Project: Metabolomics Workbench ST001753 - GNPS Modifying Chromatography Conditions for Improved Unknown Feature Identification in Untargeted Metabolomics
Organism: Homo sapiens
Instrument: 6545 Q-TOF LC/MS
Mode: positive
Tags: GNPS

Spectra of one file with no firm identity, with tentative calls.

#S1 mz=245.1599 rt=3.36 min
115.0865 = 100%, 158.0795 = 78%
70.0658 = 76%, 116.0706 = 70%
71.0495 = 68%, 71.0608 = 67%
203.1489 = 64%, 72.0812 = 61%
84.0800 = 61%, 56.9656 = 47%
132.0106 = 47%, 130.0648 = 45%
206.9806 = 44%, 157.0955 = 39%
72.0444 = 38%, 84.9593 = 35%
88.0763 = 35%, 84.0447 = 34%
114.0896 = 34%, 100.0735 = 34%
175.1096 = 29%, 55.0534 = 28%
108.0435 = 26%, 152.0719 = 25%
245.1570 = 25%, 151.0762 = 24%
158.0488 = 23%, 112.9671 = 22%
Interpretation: Likely formula C10H20N4O3 ([M+H]+, ion C10H21N4O3+). This scan alone may not settle the call.
Annotated peaks: m/z 203.1489 C8H19N4O2+ (loss of C2H2O) | m/z 130.0648 C9H8N+ | m/z 116.0706 C5H10NO2+ | m/z 115.0865 C5H11N2O+ | m/z 108.0435 C6H6NO+ | m/z 88.0763 C4H10NO+ | m/z 84.0800 C5H10N+ | m/z 84.0447 C4H6NO+ | m/z 72.0812 C4H10N+ | m/z 72.0444 C3H6NO+ | m/z 71.0608 C3H7N2+ | m/z 71.0495 C4H7O+ | m/z 70.0658 C4H8N+ | m/z 55.0534 C4H7+

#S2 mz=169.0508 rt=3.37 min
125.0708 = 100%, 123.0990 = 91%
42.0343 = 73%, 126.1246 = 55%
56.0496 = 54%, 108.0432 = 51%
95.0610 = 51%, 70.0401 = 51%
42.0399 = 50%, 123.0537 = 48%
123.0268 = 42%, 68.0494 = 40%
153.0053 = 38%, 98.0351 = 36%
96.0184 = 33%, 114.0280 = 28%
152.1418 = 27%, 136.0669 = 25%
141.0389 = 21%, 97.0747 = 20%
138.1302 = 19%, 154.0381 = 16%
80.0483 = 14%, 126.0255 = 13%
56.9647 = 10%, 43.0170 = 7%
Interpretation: Small ions: 95.0610 C5H7N2+, 68.0494 C4H6N+.

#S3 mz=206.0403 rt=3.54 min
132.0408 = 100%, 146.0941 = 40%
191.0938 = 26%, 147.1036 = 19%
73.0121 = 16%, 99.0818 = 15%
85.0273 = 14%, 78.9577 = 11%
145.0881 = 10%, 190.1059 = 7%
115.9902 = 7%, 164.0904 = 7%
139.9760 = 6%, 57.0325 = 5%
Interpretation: Precursor loses C2H2O3 to 132.0408. Small ions: 57.0325 C3H5O+.

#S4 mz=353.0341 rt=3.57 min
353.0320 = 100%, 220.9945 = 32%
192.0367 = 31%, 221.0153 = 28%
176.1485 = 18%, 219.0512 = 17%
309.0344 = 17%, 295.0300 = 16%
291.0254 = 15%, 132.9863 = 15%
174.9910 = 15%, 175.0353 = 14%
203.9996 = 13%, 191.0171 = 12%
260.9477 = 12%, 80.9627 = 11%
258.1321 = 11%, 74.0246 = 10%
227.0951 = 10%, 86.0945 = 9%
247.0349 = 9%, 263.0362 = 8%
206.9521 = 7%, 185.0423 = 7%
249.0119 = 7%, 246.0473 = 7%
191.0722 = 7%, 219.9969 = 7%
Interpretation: Small ions: 74.0246 C2H4NO2+. Ranked ion formulas (unconfirmed): C15H14ClN2O4S+, score 0.09.

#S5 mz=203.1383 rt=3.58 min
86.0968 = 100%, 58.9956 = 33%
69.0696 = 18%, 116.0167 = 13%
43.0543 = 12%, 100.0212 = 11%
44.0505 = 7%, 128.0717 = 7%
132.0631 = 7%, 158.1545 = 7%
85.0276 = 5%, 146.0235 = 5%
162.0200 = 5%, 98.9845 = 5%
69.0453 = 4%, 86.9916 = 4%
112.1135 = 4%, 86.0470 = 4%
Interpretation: Likely formula C9H18N2O3 ([M+H]+, ion C9H19N2O3+). Likely class: Carboxylic acids and derivatives.
Annotated peaks: m/z 86.0968 C5H12N+ | m/z 85.0276 C4H5O2+ | m/z 69.0696 C5H9+ | m/z 69.0453 C3H5N2+ | m/z 44.0505 C2H6N+ | m/z 43.0543 C3H7+

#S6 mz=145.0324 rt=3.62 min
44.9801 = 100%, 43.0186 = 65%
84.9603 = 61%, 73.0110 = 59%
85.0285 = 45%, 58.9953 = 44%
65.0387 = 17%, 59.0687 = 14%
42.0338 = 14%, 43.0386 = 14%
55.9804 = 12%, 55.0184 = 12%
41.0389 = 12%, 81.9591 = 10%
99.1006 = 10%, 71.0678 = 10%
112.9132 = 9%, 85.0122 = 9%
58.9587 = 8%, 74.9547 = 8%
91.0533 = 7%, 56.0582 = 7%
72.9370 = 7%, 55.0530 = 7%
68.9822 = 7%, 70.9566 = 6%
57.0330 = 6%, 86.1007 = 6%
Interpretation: Ion formula probably C6H9O2S+. The call may need more than this one scan.
Annotated peaks: m/z 85.0285 C4H5O2+ (loss of C2H4S) | m/z 73.0110 C3H5S+ (loss of C3H4O2) | m/z 65.0387 C5H5+ (loss of CH4O2S) | m/z 58.9953 C2H3S+ (loss of C4H6O2) | m/z 57.0330 C3H5O+ (loss of C3H4OS) | m/z 55.0530 C4H7+ (loss of C2H2O2S) | m/z 55.0184 C3H3O+ (loss of C3H6OS) | m/z 44.9801 CHS+ | m/z 43.0186 C2H3O+ | m/z 41.0389 C3H5+

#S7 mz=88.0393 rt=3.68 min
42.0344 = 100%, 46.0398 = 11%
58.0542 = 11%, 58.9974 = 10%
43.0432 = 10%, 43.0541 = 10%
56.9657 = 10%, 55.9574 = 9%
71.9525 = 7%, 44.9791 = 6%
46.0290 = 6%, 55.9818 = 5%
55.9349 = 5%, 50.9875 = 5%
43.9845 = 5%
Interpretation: Likely formula C3H5NO2 ([M+H]+, ion C3H6NO2+).
Annotated peaks: m/z 46.0290 CH4NO+ (loss of C2H2O) | m/z 42.0344 C2H4N+ (loss of CH2O2)

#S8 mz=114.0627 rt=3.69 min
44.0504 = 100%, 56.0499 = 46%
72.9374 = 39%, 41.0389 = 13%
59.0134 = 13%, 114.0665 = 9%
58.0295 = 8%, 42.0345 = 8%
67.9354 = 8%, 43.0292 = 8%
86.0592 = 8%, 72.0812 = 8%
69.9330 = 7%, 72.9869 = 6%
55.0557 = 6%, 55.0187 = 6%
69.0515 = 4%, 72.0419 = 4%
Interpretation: Small ions: 44.0504 C2H6N+.

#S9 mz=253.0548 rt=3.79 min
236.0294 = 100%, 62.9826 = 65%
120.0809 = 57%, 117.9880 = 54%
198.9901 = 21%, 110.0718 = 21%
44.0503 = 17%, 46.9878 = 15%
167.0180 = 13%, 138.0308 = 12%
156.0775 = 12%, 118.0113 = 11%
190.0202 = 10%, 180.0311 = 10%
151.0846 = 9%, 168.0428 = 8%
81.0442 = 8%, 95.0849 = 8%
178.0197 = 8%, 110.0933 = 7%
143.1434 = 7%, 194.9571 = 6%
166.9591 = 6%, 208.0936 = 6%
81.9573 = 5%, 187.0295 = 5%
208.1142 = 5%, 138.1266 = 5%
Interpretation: Precursor loses NH3 to 236.0294. Small ions: 81.0442 C4H5N2+, 44.0503 C2H6N+.

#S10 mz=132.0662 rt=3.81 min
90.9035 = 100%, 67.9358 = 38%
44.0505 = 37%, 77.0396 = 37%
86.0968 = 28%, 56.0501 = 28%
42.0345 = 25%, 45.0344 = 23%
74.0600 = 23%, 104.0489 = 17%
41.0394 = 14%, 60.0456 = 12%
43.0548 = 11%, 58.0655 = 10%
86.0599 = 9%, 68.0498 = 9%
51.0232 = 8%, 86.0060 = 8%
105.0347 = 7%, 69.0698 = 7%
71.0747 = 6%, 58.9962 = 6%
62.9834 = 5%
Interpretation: Ion formula probably C5H10NO3+. Much of the strong signal is not assigned to this ion.

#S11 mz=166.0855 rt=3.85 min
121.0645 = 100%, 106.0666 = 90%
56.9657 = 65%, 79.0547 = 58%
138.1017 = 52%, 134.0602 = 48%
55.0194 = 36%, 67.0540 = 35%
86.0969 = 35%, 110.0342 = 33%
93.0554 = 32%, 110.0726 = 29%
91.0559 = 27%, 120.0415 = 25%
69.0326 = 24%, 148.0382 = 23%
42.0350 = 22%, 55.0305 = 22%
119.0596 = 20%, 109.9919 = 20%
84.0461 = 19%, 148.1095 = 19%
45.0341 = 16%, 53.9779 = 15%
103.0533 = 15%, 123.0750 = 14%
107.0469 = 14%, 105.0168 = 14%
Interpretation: Likely formula C9H11NO2 ([M+H]+, ion C9H12NO2+).

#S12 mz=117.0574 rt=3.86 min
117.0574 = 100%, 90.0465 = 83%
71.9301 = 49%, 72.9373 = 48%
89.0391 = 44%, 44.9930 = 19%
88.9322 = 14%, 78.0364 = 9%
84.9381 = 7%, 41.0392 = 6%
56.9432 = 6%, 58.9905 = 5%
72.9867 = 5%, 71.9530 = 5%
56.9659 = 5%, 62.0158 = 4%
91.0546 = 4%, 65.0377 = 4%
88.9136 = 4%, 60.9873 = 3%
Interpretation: Precursor loses HCN to 90.0465. Small ions: 89.0391 C7H5+, 41.0392 C3H5+.

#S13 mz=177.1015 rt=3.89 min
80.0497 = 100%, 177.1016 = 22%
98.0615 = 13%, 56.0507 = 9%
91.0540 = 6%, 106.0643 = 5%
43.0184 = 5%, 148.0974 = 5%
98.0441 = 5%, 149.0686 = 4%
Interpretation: [M+H]+ of C10H12N2O, probably cotinine, CN1C(=O)CCC1c1cccnc1. Likely class: Pyridines and derivatives.
Annotated peaks: m/z 177.1016 C10H13N2O+ precursor | m/z 106.0643 C7H8N+ (loss of C3H5NO) | m/z 91.0540 C7H7+ (loss of C3H6N2O) | m/z 80.0497 C5H6N+ (piece *c1cccnc1) | m/z 43.0184 C2H3O+
Chance of each structure for C10H12N2O [M+H]+: cotinine, CN1C(=O)CCC1c1cccnc1 0.88 | something else 0.12

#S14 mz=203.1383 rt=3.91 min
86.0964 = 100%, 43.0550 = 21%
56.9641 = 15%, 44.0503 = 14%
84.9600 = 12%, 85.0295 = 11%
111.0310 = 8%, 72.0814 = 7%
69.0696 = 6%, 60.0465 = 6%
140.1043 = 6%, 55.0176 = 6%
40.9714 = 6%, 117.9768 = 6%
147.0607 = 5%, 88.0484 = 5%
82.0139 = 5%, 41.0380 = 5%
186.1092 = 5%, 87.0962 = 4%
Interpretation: Likely formula C9H18N2O3 ([M+H]+, ion C9H19N2O3+). Likely class: Carboxylic acids and derivatives.
Annotated peaks: m/z 86.0964 C5H12N+ | m/z 85.0295 C4H5O2+ | m/z 72.0814 C4H10N+ | m/z 69.0696 C5H9+ | m/z 55.0176 C3H3O+ | m/z 44.0503 C2H6N+ | m/z 43.0550 C3H7+ | m/z 41.0380 C3H5+
Chance of each structure for C9H18N2O3 [M+H]+: Leu-ala, CC(C)CC(N)C(=O)NC(C)C(=O)O 0.09 | Ala-Ile, CCC(C)C(NC(=O)C(C)N)C(=O)O 0.03 | something else 0.88

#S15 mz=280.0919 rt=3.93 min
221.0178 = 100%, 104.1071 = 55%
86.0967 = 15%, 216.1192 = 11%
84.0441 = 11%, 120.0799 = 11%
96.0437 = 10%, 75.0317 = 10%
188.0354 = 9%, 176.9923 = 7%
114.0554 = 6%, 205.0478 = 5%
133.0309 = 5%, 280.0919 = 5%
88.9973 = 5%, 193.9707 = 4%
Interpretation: [M+Na]+ of C8H20NO6P, probably Glycero-3-phosphocholine, C[N+](C)(C)CCOP(=O)([O-])OCC(O)CO. Likely class: Glycerophospholipids.
Annotated peaks: m/z 280.0919 C8H20NNaO6P+ precursor | m/z 221.0178 C5H11NaO6P+ (piece *CCOP(=O)([O-])OCC(O)CO) | m/z 176.9923 C3H7NaO5P+ | m/z 120.0799 C8H10N+ | m/z 114.0554 C5H8NO2+ | m/z 104.1071 C5H14NO+ choline | m/z 96.0437 C5H6NO+ | m/z 86.0967 C5H12N+ | m/z 84.0441 C4H6NO+
Chance of each structure for C8H20NO6P [M+Na]+: Glycero-3-phosphocholine, C[N+](C)(C)CCOP(=O)([O-])OCC(O)CO 0.78 | beta-glycerylphosphocholine, C[N+](C)(C)CCOP(=O)([O-])OC(CO)CO 0.07 | something else 0.15

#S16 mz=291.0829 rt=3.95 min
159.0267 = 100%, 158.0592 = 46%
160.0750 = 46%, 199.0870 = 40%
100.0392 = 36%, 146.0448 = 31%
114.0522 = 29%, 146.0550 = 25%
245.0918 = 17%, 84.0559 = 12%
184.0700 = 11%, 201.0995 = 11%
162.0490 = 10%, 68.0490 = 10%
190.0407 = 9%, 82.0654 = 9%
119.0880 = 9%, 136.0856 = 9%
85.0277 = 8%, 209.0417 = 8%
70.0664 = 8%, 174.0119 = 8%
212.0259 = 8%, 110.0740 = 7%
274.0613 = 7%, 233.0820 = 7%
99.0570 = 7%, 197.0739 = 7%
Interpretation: Small ions: 100.0392 C4H6NO2+, 82.0654 C5H8N+, 68.0490 C4H6N+.

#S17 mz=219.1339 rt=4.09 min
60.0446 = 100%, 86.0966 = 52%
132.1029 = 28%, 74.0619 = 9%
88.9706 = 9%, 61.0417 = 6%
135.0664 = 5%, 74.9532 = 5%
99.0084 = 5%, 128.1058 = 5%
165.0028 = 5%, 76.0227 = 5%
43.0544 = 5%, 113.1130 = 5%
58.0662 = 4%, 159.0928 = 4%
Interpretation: [M+H]+ of C9H18N2O4; a weak lead is Serylleucine, CC(C)CC(NC(=O)C(N)CO)C(=O)O or something close to it. Likely class: Carboxylic acids and derivatives.
Annotated peaks: m/z 132.1029 C6H14NO2+ (loss of C3H5NO2) | m/z 128.1058 C7H14NO+ (loss of C2H5NO3) | m/z 99.0084 C4H3O3+ | m/z 86.0966 C5H12N+ | m/z 60.0446 C2H6NO+ | m/z 58.0662 C3H8N+ | m/z 43.0544 C3H7+
Chance of each structure for C9H18N2O4 [M+H]+: Serylleucine, CC(C)CC(NC(=O)C(N)CO)C(=O)O 0.54 | CC(C)CC(NC(=O)C(O)CN)C(=O)O 0.08 | something else 0.38

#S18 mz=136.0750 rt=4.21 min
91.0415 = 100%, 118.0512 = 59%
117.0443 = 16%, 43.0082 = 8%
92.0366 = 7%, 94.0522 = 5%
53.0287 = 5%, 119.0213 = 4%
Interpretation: Ion formula probably C8H10NO+.

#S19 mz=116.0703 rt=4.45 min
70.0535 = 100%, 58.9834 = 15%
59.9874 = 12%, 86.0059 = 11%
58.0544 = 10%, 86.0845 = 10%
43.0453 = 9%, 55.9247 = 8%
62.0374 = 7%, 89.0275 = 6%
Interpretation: Ion formula probably C5H10NO2+. Much of the strong signal is not assigned to this ion.
